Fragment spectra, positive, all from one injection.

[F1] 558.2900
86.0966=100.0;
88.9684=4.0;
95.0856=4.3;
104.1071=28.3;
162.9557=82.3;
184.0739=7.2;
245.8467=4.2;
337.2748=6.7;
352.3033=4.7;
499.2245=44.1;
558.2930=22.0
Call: Low-mass fragments fit 104.1071 C5H14NO+, 86.0966 C5H12N+. Often a marker: 104.1071 (choline); isomers are possible. Elutes at 350 s.

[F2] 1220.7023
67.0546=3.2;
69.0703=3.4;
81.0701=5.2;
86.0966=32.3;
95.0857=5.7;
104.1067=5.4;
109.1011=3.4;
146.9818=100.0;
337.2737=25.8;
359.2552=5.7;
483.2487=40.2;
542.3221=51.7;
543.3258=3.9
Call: Low-mass fragments fit 104.1067 C5H14NO+, 95.0857 C7H11+, 86.0966 C5H12N+, 81.0701 C6H9+. Often a marker: 86.0966 (leucine or isoleucine immonium); isomers are possible. Elutes at 351 s.

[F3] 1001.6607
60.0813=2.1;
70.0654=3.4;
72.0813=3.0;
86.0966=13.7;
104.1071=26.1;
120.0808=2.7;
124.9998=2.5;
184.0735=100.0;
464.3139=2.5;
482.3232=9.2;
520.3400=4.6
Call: Low-mass fragments fit 104.1071 C5H14NO+, 86.0966 C5H12N+. Often a marker: 104.1071 (choline); isomers are possible. Elutes at 351 s.

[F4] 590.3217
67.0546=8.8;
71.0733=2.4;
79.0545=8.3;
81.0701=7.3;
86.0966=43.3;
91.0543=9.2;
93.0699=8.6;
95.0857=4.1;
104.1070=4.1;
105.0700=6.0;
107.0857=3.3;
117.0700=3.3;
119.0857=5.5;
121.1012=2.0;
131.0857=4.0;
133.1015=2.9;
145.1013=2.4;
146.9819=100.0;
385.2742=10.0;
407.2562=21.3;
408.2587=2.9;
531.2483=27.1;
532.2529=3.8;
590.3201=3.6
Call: Tentatively the lipid LPC 22:6 (C30H50NO7P, [M+Na]+). Elutes at 354 s.
Peaks: 67.0546: C5H7+ | 79.0545: C6H7+ | 81.0701: C6H9+ | 86.0966: C5H12N+ | 91.0543: C7H7+ | 93.0699: C7H9+ | 95.0857: C7H11+ | 104.1070: C5H14NO+ | 105.0700: C8H9+ | 119.0857: C9H11+ | 146.9819: C2H5NaO4P+ | 385.2742: C25H37O3+ | 531.2483: C27H41NaO7P+ loss of C3H9N | 590.3201: C30H50NNaO7P+ (precursor)

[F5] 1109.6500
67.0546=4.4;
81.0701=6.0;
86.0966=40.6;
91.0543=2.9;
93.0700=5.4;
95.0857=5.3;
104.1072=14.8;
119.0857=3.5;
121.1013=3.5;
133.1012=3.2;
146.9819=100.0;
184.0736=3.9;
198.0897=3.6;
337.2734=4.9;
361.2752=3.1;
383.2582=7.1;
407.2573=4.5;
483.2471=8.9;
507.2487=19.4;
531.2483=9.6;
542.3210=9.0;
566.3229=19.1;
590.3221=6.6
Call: Ion formula probably C56H100N2NaO14P2+. Likely class: Glycerophospholipids. Elutes at 354 s.
Peaks: 67.0546: C5H7+ | 81.0701: C6H9+ | 86.0966: C5H12N+ | 93.0700: C7H9+ | 95.0857: C7H11+ | 104.1072: C5H14NO+ | 146.9819: C2H5NaO4P+

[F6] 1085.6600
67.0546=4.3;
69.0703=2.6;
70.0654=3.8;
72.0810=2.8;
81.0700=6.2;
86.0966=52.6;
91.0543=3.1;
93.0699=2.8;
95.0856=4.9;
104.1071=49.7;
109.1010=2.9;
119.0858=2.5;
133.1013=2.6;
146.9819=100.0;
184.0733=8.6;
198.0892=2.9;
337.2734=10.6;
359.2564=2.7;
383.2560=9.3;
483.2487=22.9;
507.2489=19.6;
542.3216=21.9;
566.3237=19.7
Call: Tentatively the lipid LPC 19:3 (C27H50NO7P, [2M+Na]+). This ion alone may not settle the call. Elutes at 354 s.
Peaks: 67.0546: C5H7+ | 81.0700: C6H9+ | 86.0966: C5H12N+ | 95.0856: C7H11+ | 104.1071: C5H14NO+ | 146.9819: C2H5NaO4P+

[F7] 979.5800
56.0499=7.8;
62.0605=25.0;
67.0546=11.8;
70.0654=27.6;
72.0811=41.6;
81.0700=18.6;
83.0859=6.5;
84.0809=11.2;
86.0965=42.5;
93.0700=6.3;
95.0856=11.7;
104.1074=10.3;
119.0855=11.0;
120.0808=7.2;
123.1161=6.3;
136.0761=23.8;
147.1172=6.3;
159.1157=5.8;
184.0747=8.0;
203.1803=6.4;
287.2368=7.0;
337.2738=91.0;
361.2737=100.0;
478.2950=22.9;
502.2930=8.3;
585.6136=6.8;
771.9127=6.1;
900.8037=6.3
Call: Ion formula probably C52H79N6O12+. This ion alone may not settle the call. Elutes at 355 s.
Peaks: 56.0499: C3H6N+ | 62.0605: C2H8NO+ | 67.0546: C5H7+ | 70.0654: C4H8N+ | 72.0811: C4H10N+ | 81.0700: C6H9+ | 83.0859: C6H11+ | 84.0809: C5H10N+ | 86.0965: C5H12N+ | 93.0700: C7H9+ | 95.0856: C7H11+ | 104.1074: C5H14NO+ | 119.0855: C9H11+ | 120.0808: C8H10N+ | 123.1161: C9H15+ | 136.0761: C8H10NO+ | 147.1172: C11H15+ | 203.1803: C15H23+ | 287.2368: C20H31O+ | 337.2738: C21H37O3+ | 361.2737: C23H37O3+

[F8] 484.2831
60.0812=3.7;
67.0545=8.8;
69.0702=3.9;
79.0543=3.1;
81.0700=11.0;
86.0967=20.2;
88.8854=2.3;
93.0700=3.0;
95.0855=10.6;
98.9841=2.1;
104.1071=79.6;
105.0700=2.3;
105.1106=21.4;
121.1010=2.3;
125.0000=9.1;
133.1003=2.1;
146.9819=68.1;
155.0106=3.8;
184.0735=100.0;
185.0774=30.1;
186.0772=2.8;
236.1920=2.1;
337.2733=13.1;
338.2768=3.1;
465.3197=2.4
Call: Low-mass fragments fit 104.1071 C5H14NO+, 95.0855 C7H11+, 86.0967 C5H12N+, 81.0700 C6H9+, 67.0545 C5H7+. Often a marker: 104.1071 (choline); isomers are possible. Elutes at 356 s.

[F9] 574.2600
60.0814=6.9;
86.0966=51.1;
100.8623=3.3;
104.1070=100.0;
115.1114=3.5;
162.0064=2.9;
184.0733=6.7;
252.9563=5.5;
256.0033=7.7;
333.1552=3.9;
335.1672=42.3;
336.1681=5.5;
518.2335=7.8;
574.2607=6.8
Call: Low-mass fragments fit 104.1070 C5H14NO+, 86.0966 C5H12N+, 60.0814 C3H10N+. Often a marker: 104.1070 (choline); isomers are possible. Elutes at 358 s.

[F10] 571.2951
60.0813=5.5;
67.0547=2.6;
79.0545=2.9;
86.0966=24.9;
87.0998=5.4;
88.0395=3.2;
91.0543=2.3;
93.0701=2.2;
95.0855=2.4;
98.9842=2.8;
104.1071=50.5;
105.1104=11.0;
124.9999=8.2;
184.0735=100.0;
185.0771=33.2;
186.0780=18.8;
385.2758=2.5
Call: Ion formula probably C24H48N2O11P+. Elutes at 359 s.
Peaks: 60.0813: C3H10N+ | 86.0966: C5H12N+ | 104.1071: C5H14NO+ | 124.9999: C2H6O4P+ | 184.0735: C5H15NO4P+

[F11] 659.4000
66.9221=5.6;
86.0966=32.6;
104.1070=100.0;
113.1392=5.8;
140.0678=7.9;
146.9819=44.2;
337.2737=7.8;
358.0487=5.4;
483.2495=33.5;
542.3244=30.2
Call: Low-mass fragments fit 104.1070 C5H14NO+, 86.0966 C5H12N+. Often a marker: 104.1070 (choline), 86.0966 (leucine or isoleucine immonium); isomers are possible. Elutes at 360 s.

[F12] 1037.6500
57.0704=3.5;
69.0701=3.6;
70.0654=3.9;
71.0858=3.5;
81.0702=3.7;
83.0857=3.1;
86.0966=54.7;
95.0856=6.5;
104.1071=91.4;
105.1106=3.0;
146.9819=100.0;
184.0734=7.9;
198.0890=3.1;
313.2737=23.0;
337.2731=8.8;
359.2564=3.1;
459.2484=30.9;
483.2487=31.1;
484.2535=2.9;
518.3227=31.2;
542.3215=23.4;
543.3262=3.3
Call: Tentatively the lipid LPC 17:1 (C25H50NO7P, [2M+Na]+). This ion alone may not settle the call. Elutes at 361 s.
Peaks: 86.0966: C5H12N+ | 95.0856: C7H11+ | 104.1071: C5H14NO+ | 146.9819: C2H5NaO4P+

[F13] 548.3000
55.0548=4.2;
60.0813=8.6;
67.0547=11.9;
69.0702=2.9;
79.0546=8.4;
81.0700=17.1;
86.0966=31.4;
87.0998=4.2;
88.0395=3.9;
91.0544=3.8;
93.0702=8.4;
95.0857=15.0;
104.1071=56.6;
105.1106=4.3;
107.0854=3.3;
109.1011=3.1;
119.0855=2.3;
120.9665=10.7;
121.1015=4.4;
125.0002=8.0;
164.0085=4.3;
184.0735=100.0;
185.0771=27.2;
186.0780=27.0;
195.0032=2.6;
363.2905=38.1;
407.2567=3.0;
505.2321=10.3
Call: Tentatively the lipid LPS 20:3 (C26H46NO9P, [M+H]+). Elutes at 362 s.
Peaks: 55.0548: C4H7+ | 60.0813: C3H10N+ | 67.0547: C5H7+ | 79.0546: C6H7+ | 81.0700: C6H9+ | 86.0966: C5H12N+ | 93.0702: C7H9+ | 95.0857: C7H11+ | 104.1071: C5H14NO+ | 121.1015: C9H13+ | 125.0002: C2H6O4P+ | 184.0735: C5H15NO4P+ | 363.2905: C23H39O3+ loss of C3H8NO6P

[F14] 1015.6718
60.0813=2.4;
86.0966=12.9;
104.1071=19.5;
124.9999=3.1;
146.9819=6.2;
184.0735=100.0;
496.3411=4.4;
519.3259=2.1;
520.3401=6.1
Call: Tentatively the lipid LPC 17:1 or its isomer PC O-17:1 (C25H50NO7P, [2M+H]+). This ion alone may not settle the call. Elutes at 362 s.
Peaks: 86.0966: C5H12N+ | 104.1071: C5H14NO+ | 184.0735: C5H15NO4P+

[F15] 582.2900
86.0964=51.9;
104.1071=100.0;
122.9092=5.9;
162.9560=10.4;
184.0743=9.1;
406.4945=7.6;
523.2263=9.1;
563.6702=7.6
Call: Low-mass fragments fit 104.1071 C5H14NO+, 86.0964 C5H12N+. Often a marker: 104.1071 (choline); isomers are possible. Elutes at 364 s.

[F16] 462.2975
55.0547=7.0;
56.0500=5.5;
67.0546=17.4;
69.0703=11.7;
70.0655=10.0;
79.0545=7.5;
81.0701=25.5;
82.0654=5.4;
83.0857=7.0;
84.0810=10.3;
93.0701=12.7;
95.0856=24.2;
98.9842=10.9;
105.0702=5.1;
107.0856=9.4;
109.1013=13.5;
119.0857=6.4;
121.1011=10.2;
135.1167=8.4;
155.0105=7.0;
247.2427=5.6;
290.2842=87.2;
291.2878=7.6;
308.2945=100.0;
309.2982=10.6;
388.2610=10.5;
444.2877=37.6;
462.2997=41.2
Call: Likely the lipid LPE O-18:3 (C23H44NO6P, [M+H]+). Elutes at 364 s.
Peaks: 55.0547: C4H7+ | 56.0500: C3H6N+ | 67.0546: C5H7+ | 69.0703: C5H9+ | 70.0655: C4H8N+ | 79.0545: C6H7+ | 81.0701: C6H9+ | 82.0654: C5H8N+ | 83.0857: C6H11+ | 84.0810: C5H10N+ | 93.0701: C7H9+ | 95.0856: C7H11+ | 98.9842: H4O4P+ | 105.0702: C8H9+ | 107.0856: C8H11+ | 109.1013: C8H13+ | 119.0857: C9H11+ | 121.1011: C9H13+ | 135.1167: C10H15+ | 155.0105: C3H8O5P+ | 247.2427: C18H31+ | 290.2842: C20H36N+ loss of C3H9O6P | 308.2945: C20H38NO+ loss of C3H7O5P | 388.2610: C20H39NO4P+ loss of C3H6O2 | 444.2877: C23H43NO5P+ loss of H2O | 462.2997: C23H45NO6P+ (precursor)

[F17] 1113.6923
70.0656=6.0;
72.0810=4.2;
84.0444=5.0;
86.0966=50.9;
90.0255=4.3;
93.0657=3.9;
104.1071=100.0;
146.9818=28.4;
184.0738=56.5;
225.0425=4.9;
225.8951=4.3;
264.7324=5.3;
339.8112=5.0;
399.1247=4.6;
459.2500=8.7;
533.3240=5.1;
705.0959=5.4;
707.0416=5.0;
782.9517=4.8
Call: Low-mass fragments fit 104.1071 C5H14NO+, 86.0966 C5H12N+, 70.0656 C4H8N+. Often a marker: 104.1071 (choline); isomers are possible. Elutes at 366 s.

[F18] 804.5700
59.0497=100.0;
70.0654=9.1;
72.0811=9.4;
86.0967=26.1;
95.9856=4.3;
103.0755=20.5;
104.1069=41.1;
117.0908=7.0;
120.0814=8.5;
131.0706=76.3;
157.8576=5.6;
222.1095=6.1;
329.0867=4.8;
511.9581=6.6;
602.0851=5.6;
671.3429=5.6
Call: Ion formula probably C39H82NO15+. Elutes at 367 s.
Peaks: 59.0497: C3H7O+ | 103.0755: C5H11O2+ | 117.0908: C6H13O2+ | 131.0706: C6H11O3+ | 329.0867: C14H17O9+

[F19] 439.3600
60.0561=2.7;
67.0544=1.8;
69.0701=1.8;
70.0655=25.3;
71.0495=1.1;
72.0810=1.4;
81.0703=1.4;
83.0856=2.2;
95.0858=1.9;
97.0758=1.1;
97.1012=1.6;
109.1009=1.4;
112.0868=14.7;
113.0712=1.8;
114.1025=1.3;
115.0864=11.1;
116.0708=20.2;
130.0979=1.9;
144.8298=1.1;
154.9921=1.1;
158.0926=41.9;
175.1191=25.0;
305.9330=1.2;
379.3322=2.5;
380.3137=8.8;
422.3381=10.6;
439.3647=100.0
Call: Low-mass fragments fit 158.0926 C6H12N3O2+, 116.0708 C5H10NO2+, 115.0864 C5H11N2O+, 112.0868 C5H10N3+, 83.0856 C6H11+, 70.0655 C4H8N+. Often a marker: 70.0655 (proline immonium); isomers are possible. Elutes at 367 s.

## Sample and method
Source: Mus musculus
Mass spectrometer: Q Exactive
Material: jejunum
Method: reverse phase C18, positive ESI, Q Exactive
Extract: methanol-water (1:1)
Data set: ABX 3D Mouse Plates 1-16
